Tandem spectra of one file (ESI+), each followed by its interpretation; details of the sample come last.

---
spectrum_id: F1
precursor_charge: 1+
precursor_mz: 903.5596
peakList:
  903.561: 999  # C55H75N4O7+ (precursor)
  537.249: 308
  503.244: 251
  538.257: 221
  625.263: 173  # C35H37N4O7+
  565.244: 171  # C33H33N4O5+
  465.228: 95
  521.255: 90
  885.550: 88  # C55H73N4O6+
  607.250: 65  # C36H35N2O7+
  493.262: 61
  504.249: 59
  566.243: 55  # C34H34N2O6+•
  581.275: 50  # C34H37N4O5+
  547.237: 47  # C33H31N4O4+
  624.256: 46  # C35H36N4O7+•
  451.213: 45
  519.243: 37  # C32H31N4O3+
  606.251: 35  # C37H36NO7+
  523.233: 31  # C31H31N4O4+
  460.226: 31
  459.213: 29
-> Tentatively C=Cc1c(C)c2cc3nc(c4c5nc(cc6[nH]c(cc1[nH]2)c(C)c6CC)C(C)=C5C(=O)OC4(O)C(=O)OC)C(CCC(=O)OCC=C(C)CCCC(C)CCCC(C)CCCC(C)C)C3C or a related isomer (C55H74N4O7, [M+H]+). Confidence 0.60. Retention 8.4 min.
Candidates for C55H74N4O7 [M+H]+, with the chance of each: C=Cc1c(C)c2cc3nc(c4c5nc(cc6[nH]c(cc1[nH]2)c(C)c6CC)C(C)=C5C(=O)OC4(O)C(=O)OC)C(CCC(=O)OCC=C(C)CCCC(C)CCCC(C)CCCC(C)C)C3C 60%; not listed 40%

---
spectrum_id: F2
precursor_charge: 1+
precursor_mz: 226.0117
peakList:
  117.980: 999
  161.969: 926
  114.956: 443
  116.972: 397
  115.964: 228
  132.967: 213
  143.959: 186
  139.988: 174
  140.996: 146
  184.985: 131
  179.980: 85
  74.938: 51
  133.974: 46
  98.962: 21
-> Reads as inorganic or metal-containing ion. Confidence 0.80. Retention 8.3 min.

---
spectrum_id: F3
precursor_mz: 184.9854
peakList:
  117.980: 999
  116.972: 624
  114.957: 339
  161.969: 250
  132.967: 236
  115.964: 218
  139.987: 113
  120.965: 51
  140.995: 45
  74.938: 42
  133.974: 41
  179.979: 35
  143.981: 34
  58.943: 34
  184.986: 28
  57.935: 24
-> Reads as inorganic or metal-containing ion. Confidence 0.80. Retention 8.3 min.

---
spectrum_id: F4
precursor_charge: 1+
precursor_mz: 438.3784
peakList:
  239.148: 999  # C10H23O6+
  89.060: 862
  133.086: 352
  421.348: 48
  177.111: 33
  127.163: 25
  139.920: 25
  116.154: 23
  54.017: 22
  50.970: 22
-> Ion C23H52NO6+, likely [M+NH4]+ of C23H48O6; structure open. Confidence 0.88. Retention 8.4 min.
Candidates for C23H48O6 [M+NH4]+, with the chance of each: 2-[2-[2-[2-(2-tridecoxyethoxy)ethoxy]ethoxy]ethoxy]ethanol, CCCCCCCCCCCCCOCCOCCOCCOCCOCCO 13%; CCCCCCCCCCCC(C)OCCOCCOCCOCCOCCO (in silico) 8%; CCCCCCCC(CCCCC)OCCOCCOCCOCCOCCO 3%; not listed 76%

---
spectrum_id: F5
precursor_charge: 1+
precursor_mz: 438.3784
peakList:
  239.148: 999  # C10H23O6+
  89.060: 917
  133.086: 518
  421.353: 119  # C23H49O6+
  177.112: 32
  349.668: 27
  349.162: 25
  131.859: 24
  62.969: 21
-> Ion C23H52NO6+, likely [M+NH4]+ of C23H48O6; structure open. Confidence 0.88. Retention 8.3 min.
Candidates for C23H48O6 [M+NH4]+, with the chance of each: 2-[2-[2-[2-(2-tridecoxyethoxy)ethoxy]ethoxy]ethoxy]ethanol, CCCCCCCCCCCCCOCCOCCOCCOCCOCCO 13%; CCCCCCCCCCCC(C)OCCOCCOCCOCCOCCO (in silico) 8%; CCCCCCCC(CCCCC)OCCOCCOCCOCCOCCO 3%; not listed 76%

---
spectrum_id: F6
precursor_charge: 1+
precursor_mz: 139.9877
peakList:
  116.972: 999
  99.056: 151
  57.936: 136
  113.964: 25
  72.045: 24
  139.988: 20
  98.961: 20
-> Reads as inorganic or metal-containing ion. This scan alone may not settle the call. Confidence 0.76. Retention 8.5 min.

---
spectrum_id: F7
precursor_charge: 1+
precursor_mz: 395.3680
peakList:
  395.367: 999  # C29H47+ (precursor)
  159.117: 341  # C12H15+
  145.101: 292  # C11H13+
  147.117: 268  # C11H15+
  95.086: 258  # C7H11+
  81.070: 252  # C6H9+
  89.060: 209
  195.122: 206
  107.086: 177  # C8H11+
  71.086: 153  # C5H11+
  57.071: 114  # C4H9+
  69.070: 112  # C5H9+
  196.126: 109
  105.070: 95  # C8H9+
  117.070: 93  # C9H9+
  133.101: 90  # C10H13+
  121.101: 88  # C9H13+
  173.132: 85  # C13H17+
  109.101: 84  # C8H13+
  67.055: 75  # C5H7+
  187.147: 75  # C14H19+
  135.117: 70  # C10H15+
-> Ion C29H47+, likely [M+H-2H2O]+ of C29H50O2; structure open. Confidence 0.82. Retention 8.3 min.

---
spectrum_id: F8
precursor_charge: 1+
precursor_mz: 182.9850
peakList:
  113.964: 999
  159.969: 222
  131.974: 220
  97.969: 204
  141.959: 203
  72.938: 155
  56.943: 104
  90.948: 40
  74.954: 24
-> Reads as inorganic or metal-containing ion. Confidence 0.80. Retention 8.5 min.

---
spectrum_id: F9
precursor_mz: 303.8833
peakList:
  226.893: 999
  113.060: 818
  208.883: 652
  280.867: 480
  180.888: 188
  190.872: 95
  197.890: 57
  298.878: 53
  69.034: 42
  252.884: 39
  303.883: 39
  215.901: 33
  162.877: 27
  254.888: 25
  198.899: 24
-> Reads as inorganic or metal-containing ion. Confidence 0.80. Retention 8.5 min.

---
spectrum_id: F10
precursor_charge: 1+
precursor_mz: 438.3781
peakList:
  239.149: 999  # C10H23O6+
  89.060: 879
  133.086: 376
  421.353: 110  # C23H49O6+
  57.071: 33
  357.087: 31
  122.902: 29
  177.111: 29
  116.901: 27
-> Ion C23H52NO6+, likely [M+NH4]+ of C23H48O6; structure open. Class: Organooxygen compounds. Confidence 0.88. Retention 8.3 min.
Candidates for C23H48O6 [M+NH4]+, with the chance of each: 2-[2-[2-[2-(2-tridecoxyethoxy)ethoxy]ethoxy]ethoxy]ethanol, CCCCCCCCCCCCCOCCOCCOCCOCCOCCO 13%; CCCCCCCCCCCC(C)OCCOCCOCCOCCOCCO (in silico) 8%; CCCCCCCC(CCCCC)OCCOCCOCCOCCOCCO 3%; not listed 76%

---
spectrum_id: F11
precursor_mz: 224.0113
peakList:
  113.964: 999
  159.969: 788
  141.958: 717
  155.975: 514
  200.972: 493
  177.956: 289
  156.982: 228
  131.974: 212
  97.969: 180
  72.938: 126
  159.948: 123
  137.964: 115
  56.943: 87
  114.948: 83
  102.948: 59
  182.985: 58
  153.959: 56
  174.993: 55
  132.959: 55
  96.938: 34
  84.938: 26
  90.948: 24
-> Reads as inorganic or metal-containing ion. Confidence 0.80. Retention 8.4 min.

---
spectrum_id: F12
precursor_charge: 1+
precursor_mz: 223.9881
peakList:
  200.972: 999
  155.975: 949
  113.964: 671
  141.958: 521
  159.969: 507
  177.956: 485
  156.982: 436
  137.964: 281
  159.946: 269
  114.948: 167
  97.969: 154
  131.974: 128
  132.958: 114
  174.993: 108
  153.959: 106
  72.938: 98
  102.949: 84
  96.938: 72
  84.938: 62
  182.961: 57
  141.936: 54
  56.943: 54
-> Reads as inorganic or metal-containing ion. Confidence 0.80. Retention 8.4 min.

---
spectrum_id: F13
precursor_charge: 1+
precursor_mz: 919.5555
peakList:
  919.556: 999  # C55H75N4O8+ (precursor)
  591.259: 251
  531.239: 178
  518.231: 107
  491.243: 95
  503.245: 92
  563.268: 90
  475.217: 80
  477.267: 44
  535.233: 38
  515.244: 38
  641.253: 37
  420.232: 37
  485.235: 36
  519.277: 36
  536.240: 32  # C29H34N3O7+
  659.287: 31  # C41H41NO7+•
  459.219: 29
  582.803: 27
  506.270: 25  # C34H36NO3+
  651.282: 23  # C37H39N4O7+
  504.260: 23  # C27H38NO8+
-> Tentative composition C55H75N4O8+. Confidence 0.58. Retention 8.4 min.

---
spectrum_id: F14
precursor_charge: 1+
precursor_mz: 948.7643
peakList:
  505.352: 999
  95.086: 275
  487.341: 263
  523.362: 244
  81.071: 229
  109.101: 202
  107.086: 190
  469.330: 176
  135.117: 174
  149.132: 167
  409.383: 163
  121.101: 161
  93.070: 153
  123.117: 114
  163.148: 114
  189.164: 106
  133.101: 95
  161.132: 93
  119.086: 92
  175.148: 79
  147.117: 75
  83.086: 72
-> Small ions: 163.148 C12H19+, 161.132 C12H17+, 149.132 C11H17+, 147.117 C11H15+, 135.117 C10H15+, 133.101 C10H13+, 123.117 C9H15+, 121.101 C9H13+, 119.086 C9H11+, 109.101 C8H13+, 107.086 C8H11+, 95.086 C7H11+, 93.070 C7H9+, 83.086 C6H11+, 81.071 C6H9+. No formula scored well. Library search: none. Retention 8.3 min.

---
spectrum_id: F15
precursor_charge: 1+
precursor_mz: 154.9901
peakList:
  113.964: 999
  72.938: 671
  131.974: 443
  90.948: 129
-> Reads as inorganic or metal-containing ion. Confidence 0.80. Retention 8.5 min.

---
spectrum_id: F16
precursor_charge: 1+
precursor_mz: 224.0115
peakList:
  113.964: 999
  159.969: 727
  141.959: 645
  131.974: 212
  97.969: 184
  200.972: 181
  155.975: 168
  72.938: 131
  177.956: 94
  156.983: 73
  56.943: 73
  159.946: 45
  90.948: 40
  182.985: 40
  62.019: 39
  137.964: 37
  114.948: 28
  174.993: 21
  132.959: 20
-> Reads as inorganic or metal-containing ion. Confidence 0.80. Retention 8.5 min.

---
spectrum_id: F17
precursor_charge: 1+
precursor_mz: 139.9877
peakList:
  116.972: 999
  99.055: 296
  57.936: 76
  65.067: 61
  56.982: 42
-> Reads as inorganic or metal-containing ion. Confidence 0.80. Retention 8.3 min.

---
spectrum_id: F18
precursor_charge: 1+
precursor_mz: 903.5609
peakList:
  903.561: 999  # C55H75N4O7+ (precursor)
  537.249: 369  # C32H33N4O4+
  503.244: 245
  538.257: 204
  625.264: 201  # C35H37N4O7+
  565.243: 188  # C33H33N4O5+
  465.229: 120
  885.552: 119  # C55H73N4O6+
  521.254: 90
  493.261: 81
  607.253: 70  # C35H35N4O6+
  566.248: 54
  547.229: 52
  504.247: 48
  523.237: 47  # C31H31N4O4+
  451.212: 47
  581.279: 45  # C34H37N4O5+
  624.259: 44  # C35H36N4O7+•
  421.241: 36
  477.265: 34
  466.237: 32
  816.554: 30
-> Tentatively C=Cc1c(C)c2cc3nc(c4c5nc(cc6[nH]c(cc1[nH]2)c(C)c6CC)C(C)=C5C(=O)OC4(O)C(=O)OC)C(CCC(=O)OCC=C(C)CCCC(C)CCCC(C)CCCC(C)C)C3C or a related isomer (C55H74N4O7, [M+H]+). Confidence 0.60. Retention 8.3 min.
Candidates for C55H74N4O7 [M+H]+, with the chance of each: C=Cc1c(C)c2cc3nc(c4c5nc(cc6[nH]c(cc1[nH]2)c(C)c6CC)C(C)=C5C(=O)OC4(O)C(=O)OC)C(CCC(=O)OCC=C(C)CCCC(C)CCCC(C)CCCC(C)C)C3C 60%; not listed 40%

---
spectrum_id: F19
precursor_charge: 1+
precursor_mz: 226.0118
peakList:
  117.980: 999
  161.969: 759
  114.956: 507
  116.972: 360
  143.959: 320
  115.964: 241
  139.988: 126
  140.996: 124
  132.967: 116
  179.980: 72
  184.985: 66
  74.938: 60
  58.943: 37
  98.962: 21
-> Reads as inorganic or metal-containing ion. Confidence 0.80. Retention 8.4 min.

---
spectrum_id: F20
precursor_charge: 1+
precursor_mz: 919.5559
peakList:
  919.556: 999  # C55H75N4O8+ (precursor)
  491.245: 120
  563.263: 117
  901.539: 112
  477.271: 96  # C24H37N4O6+
  519.277: 82
  475.213: 72
  503.245: 65
  382.336: 52  # C26H42N2+•
  382.293: 36  # C17H40N3O6+
  536.244: 31
  531.236: 27  # C32H35O7+
  518.230: 27  # C29H32N3O6+
  420.231: 26
  641.264: 25  # C35H37N4O8+
  535.267: 25  # C32H39O7+
  504.253: 22
  506.269: 21
  622.276: 21  # C36H38N4O6+•
  505.264: 21
  604.270: 21
  887.562: 21
-> Ion C55H75N4O8+, likely [M+H]+ of C55H74N4O8; structure open. This scan alone may not settle the call. Confidence 0.72. Retention 8.3 min.

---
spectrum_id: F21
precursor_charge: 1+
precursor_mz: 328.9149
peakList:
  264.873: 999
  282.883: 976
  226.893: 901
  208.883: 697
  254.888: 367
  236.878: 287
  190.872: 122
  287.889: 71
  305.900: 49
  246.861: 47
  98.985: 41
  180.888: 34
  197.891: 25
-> Reads as inorganic or metal-containing ion. Confidence 0.80. Retention 8.5 min.

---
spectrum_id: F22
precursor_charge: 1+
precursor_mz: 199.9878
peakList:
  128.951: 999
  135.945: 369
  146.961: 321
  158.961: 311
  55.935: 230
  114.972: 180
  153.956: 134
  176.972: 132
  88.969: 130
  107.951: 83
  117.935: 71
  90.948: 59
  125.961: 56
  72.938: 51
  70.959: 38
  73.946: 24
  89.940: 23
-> Reads as inorganic or metal-containing ion. Confidence 0.80. Retention 8.5 min.

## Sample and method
Species: Ichnocarpus frutescens
Mass spectrometer: Q Exactive
This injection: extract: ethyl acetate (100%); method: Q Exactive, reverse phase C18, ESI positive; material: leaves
Title: sdiv ecometabolomics toydataset
